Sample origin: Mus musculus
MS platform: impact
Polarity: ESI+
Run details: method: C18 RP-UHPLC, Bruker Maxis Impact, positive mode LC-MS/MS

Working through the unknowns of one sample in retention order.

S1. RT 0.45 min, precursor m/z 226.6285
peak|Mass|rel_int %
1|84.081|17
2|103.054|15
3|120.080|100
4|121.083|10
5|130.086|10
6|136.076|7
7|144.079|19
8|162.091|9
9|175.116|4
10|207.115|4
No confident formula. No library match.

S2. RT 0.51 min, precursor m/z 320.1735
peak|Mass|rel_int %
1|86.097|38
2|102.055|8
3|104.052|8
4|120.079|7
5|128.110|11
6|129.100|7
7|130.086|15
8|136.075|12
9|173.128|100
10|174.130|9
Low-mass fragments fit 102.055 C4H8NO2+, 86.097 C5H12N+. Possible markers: 86.097 (leucine or isoleucine immonium). No confident formula. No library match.

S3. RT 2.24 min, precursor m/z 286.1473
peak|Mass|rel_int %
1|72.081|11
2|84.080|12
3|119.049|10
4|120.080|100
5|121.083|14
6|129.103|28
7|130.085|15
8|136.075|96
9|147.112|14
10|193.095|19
Low-mass fragments fit 147.112 C6H15N2O2+, 120.080 C8H10N+, 84.080 C5H10N+. Possible markers: 120.080 (phenylalanine immonium). Tentative formulas, best first: C14H24NO3S+, score 0.43. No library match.

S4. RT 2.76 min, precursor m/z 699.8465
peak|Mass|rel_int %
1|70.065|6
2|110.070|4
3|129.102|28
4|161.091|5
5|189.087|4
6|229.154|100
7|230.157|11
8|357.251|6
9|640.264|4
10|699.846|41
Low-mass fragments fit 129.102 C6H13N2O+, 70.065 C4H8N+. No confident formula. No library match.

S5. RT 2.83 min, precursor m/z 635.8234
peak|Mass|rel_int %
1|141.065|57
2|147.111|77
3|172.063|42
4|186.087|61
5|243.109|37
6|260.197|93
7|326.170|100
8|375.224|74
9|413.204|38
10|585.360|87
Low-mass fragments fit 141.065 C6H9N2O2+. No confident formula. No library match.

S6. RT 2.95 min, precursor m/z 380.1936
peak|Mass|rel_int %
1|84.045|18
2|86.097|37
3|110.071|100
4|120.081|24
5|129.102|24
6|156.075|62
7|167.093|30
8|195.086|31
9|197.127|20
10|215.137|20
Low-mass fragments fit 156.075 C6H10N3O2+, 129.102 C6H13N2O+, 86.097 C5H12N+, 84.045 C4H6NO+. Possible markers: 86.097 (leucine or isoleucine immonium), 84.045 (glutamate or glutamine fragment). No confident formula. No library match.

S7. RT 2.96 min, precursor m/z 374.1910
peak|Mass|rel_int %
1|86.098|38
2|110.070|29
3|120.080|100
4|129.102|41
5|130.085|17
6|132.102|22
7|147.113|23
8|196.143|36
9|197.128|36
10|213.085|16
Low-mass fragments fit 132.102 C6H14NO2+, 120.080 C8H10N+. Possible markers: 120.080 (phenylalanine immonium). No confident formula. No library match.

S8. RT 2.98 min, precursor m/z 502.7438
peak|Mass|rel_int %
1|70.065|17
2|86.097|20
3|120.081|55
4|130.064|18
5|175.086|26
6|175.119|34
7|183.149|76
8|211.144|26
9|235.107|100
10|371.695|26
Low-mass fragments fit 130.064 C9H8N+, 120.081 C8H10N+, 70.065 C4H8N+. Possible markers: 130.064 (indole methylene), 120.081 (phenylalanine immonium), 70.065 (proline immonium). No confident formula. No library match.

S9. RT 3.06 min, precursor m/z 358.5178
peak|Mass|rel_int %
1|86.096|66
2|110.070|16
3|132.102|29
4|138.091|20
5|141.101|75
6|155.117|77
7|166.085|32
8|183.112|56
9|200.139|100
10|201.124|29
Low-mass fragments fit 155.117 C8H15N2O+, 138.091 C8H12NO+, 132.102 C6H14NO2+, 86.096 C5H12N+. Possible markers: 86.096 (leucine or isoleucine immonium). No confident formula. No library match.

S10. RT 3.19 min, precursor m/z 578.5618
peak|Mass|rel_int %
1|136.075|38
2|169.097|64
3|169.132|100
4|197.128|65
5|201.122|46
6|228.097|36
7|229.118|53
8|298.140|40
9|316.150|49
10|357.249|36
No confident formula. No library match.

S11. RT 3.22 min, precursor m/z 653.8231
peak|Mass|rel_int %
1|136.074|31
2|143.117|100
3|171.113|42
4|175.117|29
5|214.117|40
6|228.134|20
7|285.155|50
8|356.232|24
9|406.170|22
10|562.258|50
No confident formula. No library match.

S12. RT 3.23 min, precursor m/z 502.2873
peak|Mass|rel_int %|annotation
1|86.097|30|C5H12N+
2|110.071|49|C5H8N3+
3|120.080|89|C8H10N+
4|165.102|28|C9H13N2O+
5|167.091|29|C6H15O5+
6|195.087|38|
7|201.123|70|C9H17N2O3+
8|215.138|100|C10H19N2O3+
9|229.154|82|C11H21N2O3+
10|263.138|31|C14H19N2O3+
Ion C22H40N5O8+, likely [M+H]+ of C22H39N5O8; structure open. A better scan would help confirm this.

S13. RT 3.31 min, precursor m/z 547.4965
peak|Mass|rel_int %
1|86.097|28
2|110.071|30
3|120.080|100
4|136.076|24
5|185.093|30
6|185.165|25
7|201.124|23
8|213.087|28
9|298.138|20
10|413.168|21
Low-mass fragments fit 136.076 C8H10NO+, 120.080 C8H10N+, 86.097 C5H12N+. Possible markers: 136.076 (tyrosine immonium), 120.080 (phenylalanine immonium), 86.097 (leucine or isoleucine immonium). No confident formula. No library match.

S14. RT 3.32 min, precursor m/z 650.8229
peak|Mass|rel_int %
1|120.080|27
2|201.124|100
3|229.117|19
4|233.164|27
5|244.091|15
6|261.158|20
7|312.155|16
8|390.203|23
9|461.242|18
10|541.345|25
Low-mass fragments fit 120.080 C8H10N+. Possible markers: 120.080 (phenylalanine immonium). No confident formula. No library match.

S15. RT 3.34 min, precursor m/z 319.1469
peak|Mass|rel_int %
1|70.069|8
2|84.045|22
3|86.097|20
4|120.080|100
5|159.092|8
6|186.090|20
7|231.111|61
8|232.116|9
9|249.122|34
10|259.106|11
Low-mass fragments fit 120.080 C8H10N+, 86.097 C5H12N+. Possible markers: 120.080 (phenylalanine immonium), 86.097 (leucine or isoleucine immonium). No confident formula. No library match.

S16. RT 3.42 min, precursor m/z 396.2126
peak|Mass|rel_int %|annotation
1|86.097|46|C5H12N+
2|132.102|33|C6H14NO2+
3|136.075|68|C8H10NO+
4|213.086|34|C9H13N2O4+ (loss of C10H17NO2)
5|235.117|25|C10H19O6+ (loss of C9H11N3)
6|249.144|72|C10H21N2O5+ (loss of C9H9NO)
7|254.130|26|C17H18O2+•
8|266.171|50|C10H24N3O5+ (loss of C9H6O)
9|277.139|46|C11H21N2O6+ (loss of C8H9N)
10|294.166|100|C11H24N3O6+ (loss of C8H6)
Ion formula probably C19H30N3O6+.

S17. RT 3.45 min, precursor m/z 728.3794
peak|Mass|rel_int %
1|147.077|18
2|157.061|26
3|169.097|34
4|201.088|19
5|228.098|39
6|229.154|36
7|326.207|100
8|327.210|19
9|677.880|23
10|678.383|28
No confident formula. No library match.

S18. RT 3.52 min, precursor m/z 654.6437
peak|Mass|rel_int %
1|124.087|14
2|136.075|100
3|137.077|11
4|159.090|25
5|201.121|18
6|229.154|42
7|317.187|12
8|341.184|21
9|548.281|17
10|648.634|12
No confident formula. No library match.

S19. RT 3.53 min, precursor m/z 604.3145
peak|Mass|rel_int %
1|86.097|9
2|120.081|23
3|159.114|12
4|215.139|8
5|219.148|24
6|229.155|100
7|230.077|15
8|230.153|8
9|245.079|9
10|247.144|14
Low-mass fragments fit 120.081 C8H10N+, 86.097 C5H12N+. Possible markers: 120.081 (phenylalanine immonium). No confident formula. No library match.

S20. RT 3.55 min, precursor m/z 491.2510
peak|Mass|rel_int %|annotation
1|70.066|14|
2|86.096|8|C5H12N+
3|120.081|23|C8H10N+
4|136.076|7|C8H10NO+
5|175.086|8|C10H11N2O+
6|201.124|9|
7|229.154|100|C11H21N2O3+
8|230.155|16|
9|235.107|46|C12H15N2O3+
10|263.138|12|C14H19N2O3+
Ion C24H35N4O7+, likely [M+H]+ of C24H34N4O7; structure open.
Possible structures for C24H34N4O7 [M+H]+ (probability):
- CCC(C)C(NC(=O)C1CCCN1C(=O)C(Cc1ccccc1)NC(=O)C(N)CC(=O)O)C(=O)O (in silico) 15%
- CC(C)CC(NC(=O)C1CCCN1C(=O)C(Cc1ccccc1)NC(=O)C(N)CC(=O)O)C(=O)O (in silico) 6%
- none of these 79%

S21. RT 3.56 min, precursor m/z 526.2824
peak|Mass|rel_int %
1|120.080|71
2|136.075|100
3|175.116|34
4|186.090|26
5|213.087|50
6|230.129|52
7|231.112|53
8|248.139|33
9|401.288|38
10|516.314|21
Low-mass fragments fit 136.075 C8H10NO+, 120.080 C8H10N+. Possible markers: 136.075 (tyrosine immonium), 120.080 (phenylalanine immonium). No confident formula. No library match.

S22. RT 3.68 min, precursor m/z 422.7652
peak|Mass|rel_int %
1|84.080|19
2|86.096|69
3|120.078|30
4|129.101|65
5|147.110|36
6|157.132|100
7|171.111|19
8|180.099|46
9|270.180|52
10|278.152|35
Low-mass fragments fit 86.096 C5H12N+, 84.080 C5H10N+. Possible markers: 86.096 (leucine or isoleucine immonium), 84.080 (lysine or pipecolate immonium). No confident formula. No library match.

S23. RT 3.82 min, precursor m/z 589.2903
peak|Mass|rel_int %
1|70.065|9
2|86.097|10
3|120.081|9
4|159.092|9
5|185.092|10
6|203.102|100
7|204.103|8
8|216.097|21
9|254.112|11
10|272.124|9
Low-mass fragments fit 159.092 C10H11N2+, 120.081 C8H10N+, 86.097 C5H12N+, 70.065 C4H8N+. No confident formula. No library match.

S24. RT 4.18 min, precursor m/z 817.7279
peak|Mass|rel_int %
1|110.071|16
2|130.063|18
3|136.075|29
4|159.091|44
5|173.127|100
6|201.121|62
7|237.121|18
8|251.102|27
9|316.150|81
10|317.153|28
Low-mass fragments fit 159.091 C10H11N2+, 136.075 C8H10NO+. Possible markers: 159.091 (tryptophan immonium), 136.075 (tyrosine immonium). No confident formula. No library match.

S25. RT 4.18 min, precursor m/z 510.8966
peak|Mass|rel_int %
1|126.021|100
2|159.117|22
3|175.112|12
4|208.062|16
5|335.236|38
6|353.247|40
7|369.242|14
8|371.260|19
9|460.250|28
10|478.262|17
Low-mass fragments fit 159.117 C12H15+. No confident formula. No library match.

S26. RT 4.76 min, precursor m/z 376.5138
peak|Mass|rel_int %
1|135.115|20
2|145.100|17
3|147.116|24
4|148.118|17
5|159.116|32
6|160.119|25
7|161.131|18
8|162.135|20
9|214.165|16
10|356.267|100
Low-mass fragments fit 161.131 C12H17+, 159.116 C12H15+, 147.116 C11H15+, 145.100 C11H13+. No confident formula. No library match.

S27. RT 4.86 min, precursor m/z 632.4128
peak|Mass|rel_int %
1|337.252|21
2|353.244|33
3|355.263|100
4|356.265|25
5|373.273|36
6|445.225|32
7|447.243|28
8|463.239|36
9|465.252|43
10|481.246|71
No confident formula. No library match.

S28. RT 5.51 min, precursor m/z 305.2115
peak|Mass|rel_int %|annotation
1|99.043|2|
2|105.069|4|
3|121.102|5|C9H13+ (loss of C10H16O3)
4|123.079|2|
5|123.117|5|C9H15+ (loss of C10H14O3)
6|149.096|100|C10H13O+ (loss of C9H16O2)
7|150.099|14|
8|151.075|27|C9H11O2+ (loss of C10H18O)
9|151.103|4|
10|191.105|4|
Ion C19H29O3+, likely [M+H]+ of C19H28O3; structure open.

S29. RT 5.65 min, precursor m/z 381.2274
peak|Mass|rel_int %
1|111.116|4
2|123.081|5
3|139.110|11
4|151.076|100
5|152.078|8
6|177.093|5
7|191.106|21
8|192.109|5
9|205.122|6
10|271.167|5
Low-mass fragments fit 151.076 C9H11O2+, 123.081 C8H11O+. No confident formula. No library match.

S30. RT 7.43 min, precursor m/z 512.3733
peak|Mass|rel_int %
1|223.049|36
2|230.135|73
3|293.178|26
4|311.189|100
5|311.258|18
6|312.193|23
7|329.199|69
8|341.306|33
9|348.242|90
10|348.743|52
No confident formula. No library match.

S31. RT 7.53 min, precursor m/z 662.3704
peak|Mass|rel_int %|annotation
1|126.022|9|C2H8NO3S+
2|147.116|6|C11H15+
3|197.081|100|C10H13O4+
4|198.081|11|
5|199.078|6|C10H15O2S+
6|237.114|13|
7|264.127|5|C11H22NO4S+
8|369.215|5|
9|537.346|6|
10|662.374|9|precursor
Ion formula probably C36H56NO8S+. A better scan would help confirm this.

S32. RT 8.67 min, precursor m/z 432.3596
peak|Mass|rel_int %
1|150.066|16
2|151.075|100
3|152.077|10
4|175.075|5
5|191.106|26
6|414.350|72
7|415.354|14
Tentative formulas, best first: C24H51NO3P+, score 0.17. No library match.
